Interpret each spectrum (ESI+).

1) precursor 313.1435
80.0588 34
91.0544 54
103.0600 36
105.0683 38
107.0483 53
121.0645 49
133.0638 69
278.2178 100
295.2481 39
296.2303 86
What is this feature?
Ion formula C19H21O4+; adduct and structure open. This scan alone may not settle the call. Much of the strong signal is not assigned to this ion. RT 342 s.

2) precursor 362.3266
70.0665 4 C4H8N+
84.0827 2
88.0756 2 C4H10NO+
102.0908 1
132.1028 4 C6H14NO2+
146.1164 5 C7H16NO2+
212.2347 3
256.2617 11 C16H34NO+
300.2899 47 C18H38NO2+ (C2H6O2 lost)
362.3258 100 C20H44NO4+ precursor
What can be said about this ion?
Tentatively CCCCCCCCCCCCN(CCOCCO)CCOCCO or a related isomer (C20H43NO4, [M+H]+). Class: Organonitrogen compounds. Estimated probability 0.55. RT 344 s.
Structure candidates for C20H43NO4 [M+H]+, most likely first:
  0.55 CCCCCCCCCCCCN(CCOCCO)CCOCCO
  0.45 none of these

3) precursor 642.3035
107.0488 9 C7H7O+
163.0772 23
189.0909 9 C12H13O2+
239.1081 10 C16H15O2+
277.2140 18 C18H29O2+
278.2173 20
294.2425 29 C18H32NO2+
295.2284 15 C18H31O3+
295.2480 11
330.1688 100 C19H24NO4+
What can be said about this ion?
Ion formula probably C38H44NO8+. Estimated probability 0.64. RT 342 s.

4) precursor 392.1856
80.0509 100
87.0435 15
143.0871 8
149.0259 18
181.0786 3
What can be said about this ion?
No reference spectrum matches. Formula candidates: C24H26NO4+ 0.75; C16H30N3O6S+ 0.16. If C24H26NO4+: peaks explained: 143.0871 C11H11+, 87.0435 C4H7O2+, 80.0509 C5H6N+. RT 342 s.

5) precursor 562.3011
86.0952 10
155.0700 9 C8H11O3+
173.0805 12 C8H13O4+
291.0989 16
308.0991 10 C11H18NO9+
323.1310 100 C13H23O9+
425.1909 44
425.2045 12
470.1465 8
545.2505 14
Annotation?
Ion formula probably C30H44NO9+. Estimated probability 0.67. RT 341 s.
Structure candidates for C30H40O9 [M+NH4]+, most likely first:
  0.13 COc1cc(C2Oc3c(OC)cc(C(O)CCOC(=O)CC(C)C)cc3C2COC(=O)CC(C)C)ccc1O (in silico)
  0.87 none of these

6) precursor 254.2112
55.0576 30
67.0562 100
79.0537 61 C6H7+
81.0705 68 C6H9+
85.0660 32 C5H9O+
95.0859 98 C7H11+
107.0836 39
109.1012 69 C8H13+
121.1026 41 C9H13+
135.1142 42
Identity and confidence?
Ion formula C15H28NO2+; adduct and structure open. Estimated probability 0.99. RT 343 s.

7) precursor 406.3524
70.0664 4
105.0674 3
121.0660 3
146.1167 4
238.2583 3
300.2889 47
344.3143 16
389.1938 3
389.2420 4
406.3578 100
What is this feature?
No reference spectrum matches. Formula candidates: C22H48NO5+ 0.64. If C22H48NO5+: main product ions: 344.3143 C20H42NO3+, 300.2889 C18H38NO2+, 121.0660 C8H9O+. RT 342 s.

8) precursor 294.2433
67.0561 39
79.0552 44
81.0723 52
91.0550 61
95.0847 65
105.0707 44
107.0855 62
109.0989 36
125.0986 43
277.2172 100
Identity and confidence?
Ion formula C18H32NO2+; adduct and structure open. RT 342 s.

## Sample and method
Source given for the study: unidentified soil organisms
MS platform: TripleTOF 5600
Sample: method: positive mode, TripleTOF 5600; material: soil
Dataset: Nitrogen deposition soil samples
Keywords: untargeted soil metabolomics
